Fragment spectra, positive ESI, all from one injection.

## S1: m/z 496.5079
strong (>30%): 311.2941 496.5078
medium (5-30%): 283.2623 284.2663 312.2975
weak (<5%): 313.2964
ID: Formula candidates: C32H66NO2+ 0.73. The first would be C32H65NO2 as [M+H]+. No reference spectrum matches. RT = 10.8 min

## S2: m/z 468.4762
strong (>30%): 283.2628 [C18H35O2+ (C12H27N lost)]
medium (5-30%): 284.2657 468.4764 [C30H62NO2+ precursor]
weak (<5%): 255.2312 285.2693
ID: C30H62NO2+; most likely C30H62NO2 as [M]+. No structure assigned. Likely class: Fatty Acyls. Confidence 0.83. RT = 10.2 min.
Chance of each structure for C30H62NO2 [M]+: CCCCCCCCCCCCCCCC(=O)OCC[N+](C)(C)CCCCCCCCCC (in silico): 12%; tributyl(2-hexadecanoyloxyethyl)azanium, CCCCCCCCCCCCCCCC(=O)OCC[N+](CCCC)(CCCC)CCCC: 11%; something else: 77%

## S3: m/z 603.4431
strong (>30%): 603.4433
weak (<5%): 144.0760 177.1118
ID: Best ion formula, uncertain: C31H64NaO9+. This scan alone may not settle the call. RT = 10.0 min

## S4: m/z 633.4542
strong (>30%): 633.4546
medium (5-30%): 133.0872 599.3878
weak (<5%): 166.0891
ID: Composition C32H66NaO10+; not identified further. Another ion of the same compound would help confirm this. RT = 9.6 min

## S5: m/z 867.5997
strong (>30%): 867.5992 [C43H88NaO15+ precursor]
weak (<5%): 133.0867 [C6H13O3+] 863.6520
ID: Tentatively CCCCCCCCCCCCCCCOCCOCCOCCOCCOCCOCCOCCOCCOCCOCCOCCOCCOCCOCCO or a related isomer (C43H88O15, [M+Na]+). This scan alone may not settle the call. Confidence 0.52. RT = 9.8 min.
Chance of each structure for C43H88O15 [M+Na]+: CCCCCCCCCCCCCCCOCCOCCOCCOCCOCCOCCOCCOCCOCCOCCOCCOCCOCCOCCO: 52%; something else: 48%

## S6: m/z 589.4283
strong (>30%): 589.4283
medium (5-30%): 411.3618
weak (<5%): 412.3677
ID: C30H62NaO9+; most likely C30H62O9 as [M+Na]+. No structure assigned. Another ion of the same compound would help confirm this. Confidence 0.92. RT = 9.5 min

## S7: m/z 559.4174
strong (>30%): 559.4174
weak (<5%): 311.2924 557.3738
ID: Best ion formula, uncertain: C29H60NaO8+. This scan alone may not settle the call. Confidence 0.72. RT = 10.0 min.
Chance of each structure for C29H60O8 [M+Na]+: CCCCCCCCCCCCCOCCOCCOCCOCCOCCOCCOCCOCC: 23%; CCCCCCCCCCCCCCCOCCOCCOCCOCCOCCOCCOCCO: 9%; something else: 68%

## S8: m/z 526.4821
strong (>30%): 199.1693 [C12H23O2+] 283.2628 [C18H35O2+]
medium (5-30%): 171.1378 [C10H19O2+] 200.1725 227.1998 [C14H27O2+] 228.2023 255.2311 [C16H31O2+] 256.2341 284.2657 311.2937 526.4823 [C32H64NO4+ precursor]
weak (<5%): 285.2663 312.2975
ID: Best ion formula, uncertain: C32H64NO4+. Confidence 0.79. RT = 10.3 min

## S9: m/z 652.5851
strong (>30%): 283.2628 [C18H35O2+] 652.5854 [C40H78NO5+ precursor]
medium (5-30%): 245.2245 [C18H29+] 263.2361 [C18H31O+] 284.2664 297.2452 307.2618 [C20H35O2+] 308.2666 311.2933 323.2567 [C20H35O3+] 325.2735 [C20H37O3+]
weak (<5%): 95.0851 99.0430 109.1004 147.1166 279.2309 [C18H31O2+] 285.2698 297.2784 309.2755 312.2990 326.2720 650.5732
ID: C40H78NO5+; most likely C40H74O5 as [M+NH4]+. No structure assigned. Confidence 0.74. RT = 10.6 min.
Chance of each structure for C40H74O5 [M+NH4]+: CCCCCC=CCC=CCCCCCCCC(=O)OCCOCCOC(=O)CCCCCCCCCCCCCCCCC (in silico): 16%; something else: 84%

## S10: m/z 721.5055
strong (>30%): 721.5069 [C36H74NaO12+ precursor]
weak (<5%): 133.0876 [C6H13O3+] 144.0762 283.2648 [C18H35O2+]
ID: C36H74NaO12+; most likely C36H74O12 as [M+Na]+. No structure assigned. Another ion of the same compound would help confirm this. Confidence 0.78. RT = 9.4 min

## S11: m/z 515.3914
strong (>30%): 515.3915 [C27H56NaO7+ precursor]
weak (<5%): 157.1219 [C9H17O2+] 158.1232 185.1530 [C11H21O2+] 307.1075 311.2932 312.2965 363.1724
ID: C27H56NaO7+; most likely C27H56O7 as [M+Na]+. No structure assigned. Another ion of the same compound would help confirm this. Confidence 0.71. RT = 10.1 min

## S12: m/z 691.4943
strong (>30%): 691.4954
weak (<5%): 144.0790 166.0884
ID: C35H72NaO11+; most likely C35H72O11 as [M+Na]+. No structure assigned. This scan alone may not settle the call. Confidence 0.75. RT = 9.9 min.
Chance of each structure for C35H72O11 [M+Na]+: CCCCCCCCCCCCCCCOCCOCCOCCOCCOCCOCCOCCOCCOCCOCCO: 32%; CCCCCCCCCCCCCOCCOCCOCCOCCOCCOCCOCCOCCOCCOCCOCC: 6%; CCCCCCCCCCCCOCC(C)OCC(C)OCC(C)OCCOCCOCCOCCOCCOCCOCCO: 3%; something else: 59%

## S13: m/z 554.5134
strong (>30%): 227.2005 [C14H27O2+] 255.2317 [C16H31O2+] 283.2630 [C18H35O2+]
medium (5-30%): 199.1684 [C12H23O2+] 228.2038 256.2350 284.2663 311.2933 554.5128 [C34H68NO4+ precursor]
weak (<5%): 200.1715 257.2360 312.2957
ID: Tentatively FAHFA 34:1, CCCCCCC=CCCCCCCCC(=O)OC(CCCCCCCCC)CCCCCCCC(=O)O or a related isomer (C34H64O4, [M+NH4]+). Confidence 0.58. RT = 10.8 min

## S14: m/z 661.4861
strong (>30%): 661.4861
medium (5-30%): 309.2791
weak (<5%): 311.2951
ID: Tentatively CCCCCCCCCCCCCCCCOCCOCCOCCOCCOCCOCCOCCOCCOCCO or a related isomer (C34H70O10, [M+Na]+). Another ion of the same compound would help confirm this. Confidence 0.51. RT = 10.5 min

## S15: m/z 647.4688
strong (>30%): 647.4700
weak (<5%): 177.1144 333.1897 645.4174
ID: Best ion formula, uncertain: C33H68NaO10+. This scan alone may not settle the call. RT = 10.0 min

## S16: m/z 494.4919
strong (>30%): 309.2776 [C20H37O2+ (C12H27N lost)] 494.4919 [C32H64NO2+ precursor]
medium (5-30%): 310.2824 311.2907
weak (<5%): 281.2459 [C18H33O2+]
ID: C32H64NO2+; most likely C32H64NO2 as [M]+. No structure assigned. Confidence 0.84. RT = 10.3 min.
Chance of each structure for C32H64NO2 [M]+: CCCCCCCCC=CCCCCCCCC(=O)OCC[N+](C)(C)CCCCCCCCCC (in silico): 14%; something else: 86%

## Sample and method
Organism listed for the study: Homo sapiens
Acquired on: maXis
Preparation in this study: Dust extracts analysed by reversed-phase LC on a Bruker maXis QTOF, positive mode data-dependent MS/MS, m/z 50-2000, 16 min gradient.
Health: asthma
Material: child mattress dust
Data set: Mattress Dust
Repository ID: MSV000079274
